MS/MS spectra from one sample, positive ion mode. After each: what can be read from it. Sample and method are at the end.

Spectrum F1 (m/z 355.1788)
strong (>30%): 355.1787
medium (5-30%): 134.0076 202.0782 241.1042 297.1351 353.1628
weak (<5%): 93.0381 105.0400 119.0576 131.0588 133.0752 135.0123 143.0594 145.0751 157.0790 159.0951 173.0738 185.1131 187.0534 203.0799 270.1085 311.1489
No annotation. Retention time: 4.1 min.

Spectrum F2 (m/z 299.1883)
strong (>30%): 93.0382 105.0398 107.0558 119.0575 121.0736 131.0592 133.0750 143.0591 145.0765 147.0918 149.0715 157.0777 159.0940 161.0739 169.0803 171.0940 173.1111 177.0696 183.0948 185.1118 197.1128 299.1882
No confident match or formula. Retention time: 4.0 min.

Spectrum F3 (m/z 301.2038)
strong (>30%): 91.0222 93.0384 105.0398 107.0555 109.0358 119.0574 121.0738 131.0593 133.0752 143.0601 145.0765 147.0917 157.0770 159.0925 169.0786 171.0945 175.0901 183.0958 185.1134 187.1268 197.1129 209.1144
Fragments with one fitting formula: 143.0601 C9H7N2+. Retention time: 4.0 min.

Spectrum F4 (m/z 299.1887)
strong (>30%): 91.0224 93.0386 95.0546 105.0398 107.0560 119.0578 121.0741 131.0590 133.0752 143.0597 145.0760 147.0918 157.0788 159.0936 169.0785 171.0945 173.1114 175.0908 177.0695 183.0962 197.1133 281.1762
Unassigned. Retention time: 4.0 min.

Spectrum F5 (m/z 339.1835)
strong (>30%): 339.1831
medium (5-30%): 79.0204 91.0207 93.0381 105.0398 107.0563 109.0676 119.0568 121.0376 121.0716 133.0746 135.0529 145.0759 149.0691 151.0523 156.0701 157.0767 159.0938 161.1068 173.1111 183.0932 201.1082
Best ion formula, uncertain: C19H23N4O2+. A better scan would help confirm this. Retention time: 4.1 min.

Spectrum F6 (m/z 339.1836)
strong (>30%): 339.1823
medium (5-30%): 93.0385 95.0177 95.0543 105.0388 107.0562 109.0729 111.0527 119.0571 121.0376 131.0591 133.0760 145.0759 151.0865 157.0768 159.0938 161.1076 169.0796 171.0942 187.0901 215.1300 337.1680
Best ion formula, uncertain: C19H23N4O2+. A better scan would help confirm this. Retention time: 4.0 min.

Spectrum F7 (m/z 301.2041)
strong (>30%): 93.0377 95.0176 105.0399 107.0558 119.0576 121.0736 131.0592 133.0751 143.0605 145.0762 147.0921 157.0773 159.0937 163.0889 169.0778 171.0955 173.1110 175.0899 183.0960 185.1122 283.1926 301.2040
Precursor loses H2O to 283.1926. Fragments with one fitting formula: 143.0605 C9H7N2+. Retention time: 4.1 min.

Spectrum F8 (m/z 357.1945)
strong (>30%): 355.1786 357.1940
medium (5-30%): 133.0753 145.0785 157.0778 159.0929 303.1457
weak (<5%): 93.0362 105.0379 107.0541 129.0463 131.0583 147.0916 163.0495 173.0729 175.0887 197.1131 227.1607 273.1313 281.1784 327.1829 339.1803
Ranked ion formulas (unconfirmed): C17H30N2O4P+ (61% of fragment height). The first would be C17H29N2O4P as [M+H]+. Under C17H30N2O4P+: peaks explained: 327.1829 C16H28N2O3P+, 303.1457 C13H24N2O4P+, 133.0753 C8H9N2+. Retention time: 4.0 min.

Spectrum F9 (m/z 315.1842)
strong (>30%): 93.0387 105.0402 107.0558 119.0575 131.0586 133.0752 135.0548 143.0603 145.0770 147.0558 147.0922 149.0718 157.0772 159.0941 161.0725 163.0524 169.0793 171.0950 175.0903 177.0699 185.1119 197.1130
Fragments with one fitting formula: 143.0603 C9H7N2+. Retention time: 4.1 min.

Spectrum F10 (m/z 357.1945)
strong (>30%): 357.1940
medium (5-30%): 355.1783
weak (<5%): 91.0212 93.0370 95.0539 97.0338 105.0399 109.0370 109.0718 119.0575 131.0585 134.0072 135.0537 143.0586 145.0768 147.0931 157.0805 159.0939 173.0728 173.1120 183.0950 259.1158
Ranked ion formulas (unconfirmed): C17H30N2O4P+ (37% of fragment height). Retention time: 4.0 min.

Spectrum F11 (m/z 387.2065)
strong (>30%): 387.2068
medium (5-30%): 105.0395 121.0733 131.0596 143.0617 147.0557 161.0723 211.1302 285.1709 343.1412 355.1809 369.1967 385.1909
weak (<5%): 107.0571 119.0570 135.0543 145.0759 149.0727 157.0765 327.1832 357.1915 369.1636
No confident match or formula. Retention time: 4.0 min.

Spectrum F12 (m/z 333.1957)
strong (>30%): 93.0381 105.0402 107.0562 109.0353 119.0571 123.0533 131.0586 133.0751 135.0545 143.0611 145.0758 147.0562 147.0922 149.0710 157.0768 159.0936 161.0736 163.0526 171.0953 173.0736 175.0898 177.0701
Unknown. Retention time: 4.0 min.

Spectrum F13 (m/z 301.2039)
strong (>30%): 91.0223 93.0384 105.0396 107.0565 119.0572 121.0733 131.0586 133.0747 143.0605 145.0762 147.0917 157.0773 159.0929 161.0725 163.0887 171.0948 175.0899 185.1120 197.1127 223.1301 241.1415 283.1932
Precursor loses H2O to 283.1932. Fragments with one fitting formula: 143.0605 C9H7N2+. Retention time: 4.1 min.

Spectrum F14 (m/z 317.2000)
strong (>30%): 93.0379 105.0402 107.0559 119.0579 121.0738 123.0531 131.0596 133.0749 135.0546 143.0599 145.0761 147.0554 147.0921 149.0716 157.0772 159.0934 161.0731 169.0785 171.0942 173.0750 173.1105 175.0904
Fragments with one fitting formula: 143.0599 C9H7N2+. Retention time: 4.1 min.

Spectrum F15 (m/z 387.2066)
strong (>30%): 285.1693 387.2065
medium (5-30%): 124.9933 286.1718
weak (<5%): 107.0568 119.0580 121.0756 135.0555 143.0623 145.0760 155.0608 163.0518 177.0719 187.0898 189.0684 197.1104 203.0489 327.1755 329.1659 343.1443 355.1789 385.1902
Ranked ion formulas (unconfirmed): C17H31N4O4S+ (82% of fragment height). Retention time: 4.1 min.

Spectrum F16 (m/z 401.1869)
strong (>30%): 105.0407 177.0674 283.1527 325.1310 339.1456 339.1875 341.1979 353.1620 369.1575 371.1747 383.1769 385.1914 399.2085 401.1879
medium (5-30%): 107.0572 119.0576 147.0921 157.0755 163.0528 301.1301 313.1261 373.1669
Best ion formula, uncertain: C25H25N2O3+. Retention time: 4.0 min.

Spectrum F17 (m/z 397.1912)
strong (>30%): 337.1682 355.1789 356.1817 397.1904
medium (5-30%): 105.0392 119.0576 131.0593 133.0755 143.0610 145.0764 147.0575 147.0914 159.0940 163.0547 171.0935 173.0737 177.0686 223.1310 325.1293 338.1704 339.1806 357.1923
Precursor loses C2H2O to 355.1789. Fragments with one fitting formula: 163.0547 C13H7+, 143.0610 C9H7N2+, 133.0755 C8H9N2+. Retention time: 3.9 min.

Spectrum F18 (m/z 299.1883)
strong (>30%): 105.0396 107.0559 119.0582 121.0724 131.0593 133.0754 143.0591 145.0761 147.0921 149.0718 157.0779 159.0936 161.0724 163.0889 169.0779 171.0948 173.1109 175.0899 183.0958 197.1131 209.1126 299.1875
Unknown. Retention time: 4.1 min.

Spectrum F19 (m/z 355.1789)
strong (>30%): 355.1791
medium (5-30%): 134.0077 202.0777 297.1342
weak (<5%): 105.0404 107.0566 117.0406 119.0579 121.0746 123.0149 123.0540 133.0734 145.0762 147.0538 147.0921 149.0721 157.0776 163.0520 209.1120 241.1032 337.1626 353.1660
Unknown. Retention time: 4.1 min.

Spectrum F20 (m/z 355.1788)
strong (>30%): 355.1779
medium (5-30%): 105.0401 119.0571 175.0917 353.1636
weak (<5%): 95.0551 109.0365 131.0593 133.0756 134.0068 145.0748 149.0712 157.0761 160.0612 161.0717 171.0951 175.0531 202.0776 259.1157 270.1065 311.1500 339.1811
Fragments with one fitting formula: 133.0756 C8H9N2+. Retention time: 4.2 min.

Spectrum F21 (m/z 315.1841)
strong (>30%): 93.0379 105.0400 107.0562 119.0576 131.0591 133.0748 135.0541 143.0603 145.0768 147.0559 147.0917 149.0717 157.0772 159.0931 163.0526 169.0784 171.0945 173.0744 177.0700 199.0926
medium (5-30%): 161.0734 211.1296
Fragments with one fitting formula: 143.0603 C9H7N2+. Retention time: 4.0 min.

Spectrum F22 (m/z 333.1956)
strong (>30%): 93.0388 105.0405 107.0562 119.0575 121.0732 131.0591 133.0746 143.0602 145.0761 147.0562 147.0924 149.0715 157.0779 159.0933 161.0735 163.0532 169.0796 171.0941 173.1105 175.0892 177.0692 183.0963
Fragments with one fitting formula: 143.0602 C9H7N2+. Retention time: 4.0 min.

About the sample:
Sample origin: Sarcophyton glaucum
Acquired on: maXis
Study design: Soft coral Sarcophyton colonies were collected at many reef sites and extracted for untargeted LC-MS/MS metabolomics. The design allows comparison of chemistry between two species and between genetic clades of S. glaucum.
Run details: method: C18 reverse phase, ESI positive, maXis; extract: dichloromethane-methanol (1:1); genotype: clade D; latitude and longitude as deposited: 7.54 N, 134.47 E; material: soft coral tissue, dried
Data set: Sarcophyton coral samples from Palau
Tags: coral
Repository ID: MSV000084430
